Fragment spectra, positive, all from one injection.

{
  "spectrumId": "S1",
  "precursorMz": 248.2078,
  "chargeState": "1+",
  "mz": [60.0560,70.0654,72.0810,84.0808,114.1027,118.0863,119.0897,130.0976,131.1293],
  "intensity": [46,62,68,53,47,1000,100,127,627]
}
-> Tentative formulas, best first: C10H26N5O2+ 0.31. Low-mass fragments fit 131.1293 C5H15N4+, 130.0976 C5H12N3O+, 84.0808 C5H10N+. Retention time: 15 s.

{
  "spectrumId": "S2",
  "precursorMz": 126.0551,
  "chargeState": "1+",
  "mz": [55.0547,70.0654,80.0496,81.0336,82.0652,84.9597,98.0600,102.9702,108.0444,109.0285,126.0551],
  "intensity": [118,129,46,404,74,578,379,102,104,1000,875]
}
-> C6H8NO2+; most likely C6H7NO2 as [M+H]+. No structure assigned. (p = 0.79). Retention time: 33 s.
Assigned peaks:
- 126.0551 = C6H8NO2+ precursor
- 109.0285 = C6H5O2+ loss of NH3
- 108.0444 = C6H6NO+ loss of H2O
- 98.0600 = C5H8NO+ loss of CO
- 82.0652 = C5H8N+ loss of CO2
- 81.0336 = C5H5O+ loss of CH3NO
- 80.0496 = C5H6N+ loss of CH2O2
- 70.0654 = C4H8N+ loss of C2O2
- 55.0547 = C4H7+ loss of C2HNO2

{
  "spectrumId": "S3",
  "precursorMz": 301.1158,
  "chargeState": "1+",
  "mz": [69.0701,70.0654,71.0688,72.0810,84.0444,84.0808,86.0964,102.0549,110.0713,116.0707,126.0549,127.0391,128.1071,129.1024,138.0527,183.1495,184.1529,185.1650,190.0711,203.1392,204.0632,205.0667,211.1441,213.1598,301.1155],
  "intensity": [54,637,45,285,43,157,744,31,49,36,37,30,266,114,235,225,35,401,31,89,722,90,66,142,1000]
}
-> C14H18N2NaO4+; most likely C14H18N2O4 as [M+Na]+. No structure assigned. Class: Carboxylic acids and derivatives. (p = 0.90). Retention time: 40 s.
Assigned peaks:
- 301.1155 = C14H18N2NaO4+ precursor
- 204.0632 = C9H11NNaO3+ loss of C5H7NO
- 138.0527 = C5H9NNaO2+
- 129.1024 = C6H13N2O+
- 128.1071 = C7H14NO+
- 127.0391 = C6H7O3+
- 126.0549 = C6H8NO2+
- 116.0707 = C5H10NO2+
- 102.0549 = C4H8NO2+
- 86.0964 = C5H12N+
- 84.0808 = C5H10N+
- 84.0444 = C4H6NO+
- 72.0810 = C4H10N+
- 70.0654 = C4H8N+
- 69.0701 = C5H9+
Possible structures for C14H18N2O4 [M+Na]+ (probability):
- prolyltyrosine, O=C(O)C(Cc1ccc(O)cc1)NC(=O)C1CCCN1: 16%
- tyrosyl-proline, NC(Cc1ccc(O)cc1)C(=O)N1CCCC1C(=O)O: 10%
- not listed: 74%

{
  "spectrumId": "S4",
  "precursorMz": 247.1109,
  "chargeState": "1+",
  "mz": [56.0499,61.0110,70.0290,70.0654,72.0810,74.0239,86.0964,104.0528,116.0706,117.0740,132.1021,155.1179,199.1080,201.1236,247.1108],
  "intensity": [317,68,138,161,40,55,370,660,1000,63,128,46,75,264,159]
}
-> Likely Methionylproline, CSCCC(N)C(=O)N1CCCC1C(=O)O or a close isomer (C10H18N2O3S, [M+H]+). (p = 0.75). Retention time: 46 s.
Assigned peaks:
- 247.1108 = C10H19N2O3S+ precursor
- 201.1236 = C9H17N2O3+ loss of CH2S
- 199.1080 = C9H15N2O3+ loss of CH4S
- 155.1179 = C8H15N2O+ loss of C2H4O2S
- 132.1021 = C6H14NO2+
- 116.0706 = C5H10NO2+
- 104.0528 = C4H10NS+
- 86.0964 = C5H12N+
- 74.0239 = C2H4NO2+
- 72.0810 = C4H10N+
- 70.0654 = C4H8N+
- 70.0290 = C3H4NO+
- 61.0110 = C2H5S+
- 56.0499 = C3H6N+
Possible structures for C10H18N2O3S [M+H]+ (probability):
- Methionylproline, CSCCC(N)C(=O)N1CCCC1C(=O)O: 75%
- not listed: 25%

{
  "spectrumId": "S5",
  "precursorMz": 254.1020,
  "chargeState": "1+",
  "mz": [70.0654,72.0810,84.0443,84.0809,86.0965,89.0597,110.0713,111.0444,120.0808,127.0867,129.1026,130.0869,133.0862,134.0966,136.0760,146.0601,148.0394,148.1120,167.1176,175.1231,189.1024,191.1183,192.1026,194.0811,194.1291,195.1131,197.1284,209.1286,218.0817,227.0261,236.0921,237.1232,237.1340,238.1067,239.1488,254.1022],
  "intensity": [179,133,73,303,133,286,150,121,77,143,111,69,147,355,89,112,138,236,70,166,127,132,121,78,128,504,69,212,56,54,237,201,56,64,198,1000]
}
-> Tentative composition C12H16NO5+. This scan alone may not settle the call. (p = 0.71). Retention time: 55 s.
Assigned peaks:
- 254.1022 = C12H16NO5+ precursor
- 236.0921 = C12H14NO4+ loss of H2O
- 218.0817 = C12H12NO3+ loss of 2 H2O
- 194.0811 = C10H12NO3+ loss of C2H4O2
- 192.1026 = C11H14NO2+ loss of CH2O3
- 148.1120 = C10H14N+
- 148.0394 = C8H6NO2+
- 146.0601 = C9H8NO+
- 136.0760 = C8H10NO+
- 134.0966 = C9H12N+
- 133.0862 = C6H13O3+
- 130.0869 = C6H12NO2+
- 120.0808 = C8H10N+
- 111.0444 = C6H7O2+
- 89.0597 = C4H9O2+
- 86.0965 = C5H12N+
- 84.0809 = C5H10N+
- 84.0443 = C4H6NO+
- 72.0810 = C4H10N+
- 70.0654 = C4H8N+
Possible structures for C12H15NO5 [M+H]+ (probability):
- N-Lactoyl-tyrosine (N-Lac-Tyr), CC(O)C(=O)NC(Cc1ccc(O)cc1)C(=O)O: 6%
- COCC(=O)NC(Cc1ccc(O)cc1)C(=O)O: 4%
- not listed: 90%

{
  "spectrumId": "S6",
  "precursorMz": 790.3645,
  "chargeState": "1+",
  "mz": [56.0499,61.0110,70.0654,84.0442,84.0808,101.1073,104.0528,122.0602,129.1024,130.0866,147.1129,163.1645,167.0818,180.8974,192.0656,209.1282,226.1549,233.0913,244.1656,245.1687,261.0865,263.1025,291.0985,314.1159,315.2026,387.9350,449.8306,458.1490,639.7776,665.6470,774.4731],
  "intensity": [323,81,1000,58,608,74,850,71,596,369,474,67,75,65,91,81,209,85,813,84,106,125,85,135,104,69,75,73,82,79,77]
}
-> Low-mass fragments fit 167.0818 C8H11N2O2+, 147.1129 C6H15N2O2+, 130.0866 C6H12NO2+, 129.1024 C6H13N2O+, 122.0602 C7H8NO+, 101.1073 C5H13N2+, 84.0808 C5H10N+, 84.0442 C4H6NO+, 70.0654 C4H8N+, 56.0499 C3H6N+. Retention time: 58 s.

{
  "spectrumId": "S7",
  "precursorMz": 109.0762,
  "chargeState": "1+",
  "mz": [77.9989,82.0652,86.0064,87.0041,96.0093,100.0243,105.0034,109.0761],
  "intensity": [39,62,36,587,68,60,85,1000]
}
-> C6H9N2+; most likely C6H8N2 as [M+H]+. No structure assigned. Retention time: 75 s.

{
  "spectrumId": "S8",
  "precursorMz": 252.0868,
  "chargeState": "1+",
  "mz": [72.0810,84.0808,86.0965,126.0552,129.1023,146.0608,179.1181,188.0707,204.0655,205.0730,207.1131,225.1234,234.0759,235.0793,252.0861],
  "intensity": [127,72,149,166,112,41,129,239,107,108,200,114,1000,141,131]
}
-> C12H14NO5+; most likely C12H13NO5 as [M+H]+. No structure assigned. (p = 0.87). Retention time: 91 s.
Assigned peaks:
- 252.0861 = C12H14NO5+ precursor
- 234.0759 = C12H12NO4+ loss of H2O
- 205.0730 = C11H11NO3+•
- 204.0655 = C11H10NO3+ loss of CH4O2
- 188.0707 = C11H10NO2+ loss of CH2O2 + H2O
- 146.0608 = C9H8NO+
- 126.0552 = C6H8NO2+
- 84.0808 = C5H10N+
- 72.0810 = C4H10N+
Possible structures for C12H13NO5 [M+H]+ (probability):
- 2,3-bis(hydroxymethyl)-5-methoxy-1-methylindole-4,7-dione, COC1=CC(=O)c2c(c(CO)c(CO)n2C)C1=O: 10%
- 2-(1,3-benzoxazol-2-yl)-5-(hydroxymethyl)oxolane-3,4-diol, OCC1OC(c2nc3ccccc3o2)C(O)C1O: 4%
- not listed: 86%

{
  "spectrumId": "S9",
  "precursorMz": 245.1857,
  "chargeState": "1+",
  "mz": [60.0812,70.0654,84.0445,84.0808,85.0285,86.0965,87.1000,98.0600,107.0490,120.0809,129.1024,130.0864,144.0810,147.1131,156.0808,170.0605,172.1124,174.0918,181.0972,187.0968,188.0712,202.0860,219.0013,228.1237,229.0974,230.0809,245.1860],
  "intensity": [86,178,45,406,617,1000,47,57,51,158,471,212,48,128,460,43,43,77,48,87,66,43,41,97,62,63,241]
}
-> C12H25N2O3+; most likely C12H24N2O3 as [M+H]+. No structure assigned. Class: Carboxylic acids and derivatives. (p = 0.82). Retention time: 98 s.
Assigned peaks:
- 245.1860 = C12H25N2O3+ precursor
- 147.1131 = C6H15N2O2+ loss of C6H10O
- 130.0864 = C6H12NO2+
- 129.1024 = C6H13N2O+
- 120.0809 = C8H10N+
- 107.0490 = C7H7O+
- 98.0600 = C5H8NO+
- 86.0965 = C5H12N+
- 85.0285 = C4H5O2+
- 84.0808 = C5H10N+
- 84.0445 = C4H6NO+
- 70.0654 = C4H8N+
- 60.0812 = C3H10N+

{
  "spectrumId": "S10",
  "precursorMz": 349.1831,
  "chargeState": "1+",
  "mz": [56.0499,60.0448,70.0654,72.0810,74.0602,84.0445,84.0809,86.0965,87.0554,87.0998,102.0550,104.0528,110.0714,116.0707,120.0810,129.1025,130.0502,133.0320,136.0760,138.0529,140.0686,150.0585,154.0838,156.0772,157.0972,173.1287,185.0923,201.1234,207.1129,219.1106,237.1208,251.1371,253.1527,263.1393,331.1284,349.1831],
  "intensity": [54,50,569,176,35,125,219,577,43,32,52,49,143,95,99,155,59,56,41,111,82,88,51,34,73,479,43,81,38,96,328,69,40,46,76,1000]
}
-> Tentative formulas, best first: C12H25N6O6+ 0.59. Top candidate: [M+H]+ of C12H24N6O6. Under C12H25N6O6+: assigned ions: 201.1234 C9H17N2O3+, 185.0923 C8H13N2O3+, 173.1287 C8H17N2O2+, 157.0972 C7H13N2O2+, 156.0772 C6H10N3O2+, 136.0760 C8H10NO+, 130.0502 C5H8NO3+, 129.1025 C6H13N2O+, 120.0810 C8H10N+, 116.0707 C5H10NO2+, 110.0714 C5H8N3+, 102.0550 C4H8NO2+, 87.0554 C3H7N2O+, 86.0965 C5H12N+, 84.0809 C5H10N+, 84.0445 C4H6NO+, 74.0602 C3H8NO+, 72.0810 C4H10N+, 70.0654 C4H8N+, 60.0448 C2H6NO+, 56.0499 C3H6N+. Retention time: 134 s.

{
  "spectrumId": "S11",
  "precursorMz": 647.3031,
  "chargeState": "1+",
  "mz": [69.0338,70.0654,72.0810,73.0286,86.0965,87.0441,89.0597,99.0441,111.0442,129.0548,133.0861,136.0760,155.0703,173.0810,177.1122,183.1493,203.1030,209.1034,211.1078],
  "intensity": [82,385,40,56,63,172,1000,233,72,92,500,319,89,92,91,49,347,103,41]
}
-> Tentative composition C30H43N6O10+. This spectrum alone may not be enough to confirm it. (p = 0.54). Retention time: 162 s.
Assigned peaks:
- 211.1078 = C10H15N2O3+
- 209.1034 = C9H13N4O2+
- 203.1030 = C8H15N2O4+
- 183.1493 = C10H19N2O+
- 177.1122 = C8H17O4+
- 173.0810 = C8H13O4+
- 155.0703 = C8H11O3+
- 136.0760 = C8H10NO+
- 133.0861 = C6H13O3+
- 129.0548 = C6H9O3+
- 111.0442 = C6H7O2+
- 99.0441 = C5H7O2+
- 89.0597 = C4H9O2+
- 87.0441 = C4H7O2+
- 86.0965 = C5H12N+
- 73.0286 = C3H5O2+
- 72.0810 = C4H10N+
- 70.0654 = C4H8N+
- 69.0338 = C4H5O+
Possible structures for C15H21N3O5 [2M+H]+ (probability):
- Ala-Ser-Phe, CC(N)C(=O)NC(CO)C(=O)NC(Cc1ccccc1)C(=O)O: 30%
- not listed: 70%

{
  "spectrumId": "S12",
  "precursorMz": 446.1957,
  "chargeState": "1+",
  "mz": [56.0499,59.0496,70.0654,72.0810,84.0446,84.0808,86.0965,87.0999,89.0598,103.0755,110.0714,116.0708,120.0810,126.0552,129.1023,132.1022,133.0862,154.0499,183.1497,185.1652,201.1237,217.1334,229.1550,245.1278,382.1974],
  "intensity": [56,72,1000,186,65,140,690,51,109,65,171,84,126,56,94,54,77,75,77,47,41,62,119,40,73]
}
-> C19H32N3O7S+; most likely C19H31N3O7S as [M+H]+. No structure assigned. (p = 0.89). Retention time: 163 s.
Assigned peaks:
- 382.1974 = C18H28N3O6+ loss of CH4OS
- 245.1278 = C14H17N2O2+
- 229.1550 = C11H21N2O3+
- 217.1334 = C13H17N2O+
- 201.1237 = C9H17N2O3+
- 185.1652 = C10H21N2O+
- 183.1497 = C10H19N2O+
- 154.0499 = C7H8NO3+
- 133.0862 = C6H13O3+
- 132.1022 = C6H14NO2+
- 129.1023 = C6H13N2O+
- 126.0552 = C6H8NO2+
- 120.0810 = C8H10N+
- 116.0708 = C5H10NO2+
- 110.0714 = C5H8N3+
- 103.0755 = C5H11O2+
- 89.0598 = C4H9O2+
- 86.0965 = C5H12N+
- 84.0808 = C5H10N+
- 84.0446 = C4H6NO+
- 72.0810 = C4H10N+
- 70.0654 = C4H8N+
- 59.0496 = C3H7O+
- 56.0499 = C3H6N+

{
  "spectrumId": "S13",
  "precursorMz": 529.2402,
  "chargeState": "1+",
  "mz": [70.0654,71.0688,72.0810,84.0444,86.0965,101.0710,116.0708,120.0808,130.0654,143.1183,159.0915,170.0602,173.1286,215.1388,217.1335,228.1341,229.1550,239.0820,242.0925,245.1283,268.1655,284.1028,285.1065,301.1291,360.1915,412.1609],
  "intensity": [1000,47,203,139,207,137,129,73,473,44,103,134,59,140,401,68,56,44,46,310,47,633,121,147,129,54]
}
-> Tentative formulas, best first: C25H33N6O7+ 0.24. Low-mass fragments fit 173.1286 C8H17N2O2+, 159.0915 C10H11N2+, 130.0654 C9H8N+, 120.0808 C8H10N+, 116.0708 C5H10NO2+, 101.0710 C4H9N2O+, 86.0965 C5H12N+, 84.0444 C4H6NO+, 72.0810 C4H10N+, 70.0654 C4H8N+. Retention time: 166 s.

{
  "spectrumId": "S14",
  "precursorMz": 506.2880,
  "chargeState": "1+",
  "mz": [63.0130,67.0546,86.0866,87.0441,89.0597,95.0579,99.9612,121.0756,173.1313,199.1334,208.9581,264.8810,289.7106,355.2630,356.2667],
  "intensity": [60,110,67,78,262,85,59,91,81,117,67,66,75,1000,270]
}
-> Low-mass fragments fit 121.0756 C7H9N2+, 89.0597 C4H9O2+, 87.0441 C4H7O2+, 67.0546 C5H7+. Retention time: 226 s.

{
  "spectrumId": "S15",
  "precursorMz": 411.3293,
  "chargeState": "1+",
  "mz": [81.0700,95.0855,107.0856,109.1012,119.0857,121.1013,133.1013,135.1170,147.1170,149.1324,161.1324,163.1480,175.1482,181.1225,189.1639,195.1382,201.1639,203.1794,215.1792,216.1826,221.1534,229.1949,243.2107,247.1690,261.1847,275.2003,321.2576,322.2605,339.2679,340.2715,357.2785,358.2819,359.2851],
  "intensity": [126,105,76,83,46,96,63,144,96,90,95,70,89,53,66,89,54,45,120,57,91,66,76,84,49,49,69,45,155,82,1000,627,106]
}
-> Likely ChenoDeoxyCholic acid, CC(CCC(=O)O)C1CCC2C3C(O)CC4CC(O)CCC4(C)C3CCC12C or a close isomer (C24H40O4, [M+NH4]+). Class: Steroids and steroid derivatives. The selected precursor is its M+1 isotope peak. (p = 0.85). Retention time: 296 s.

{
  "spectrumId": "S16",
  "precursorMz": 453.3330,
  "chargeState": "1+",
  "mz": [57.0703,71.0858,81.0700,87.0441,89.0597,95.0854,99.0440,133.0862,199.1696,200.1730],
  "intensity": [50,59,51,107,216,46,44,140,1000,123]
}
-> Tentative formulas, best first: C23H50O6P+ 0.33; C25H45N2O5+ 0.20. Low-mass fragments fit 133.0862 C6H13O3+, 89.0597 C4H9O2+, 87.0441 C4H7O2+, 81.0700 C6H9+, 71.0858 C5H11+, 57.0703 C4H9+. Retention time: 299 s.

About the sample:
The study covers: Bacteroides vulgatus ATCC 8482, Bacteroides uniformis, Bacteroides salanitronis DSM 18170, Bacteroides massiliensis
Acquired on: Q Exactive
Study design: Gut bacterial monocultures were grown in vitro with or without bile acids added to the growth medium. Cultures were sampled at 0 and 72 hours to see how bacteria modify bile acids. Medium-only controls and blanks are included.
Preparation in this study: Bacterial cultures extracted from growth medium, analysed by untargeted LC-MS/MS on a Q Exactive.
Sample: treatment: bile acids added; strain: Lactobacillus johnsonii; time: 72 h; material: bacterial culture
Dataset: In vitro cultured bacteria with or with bile salts
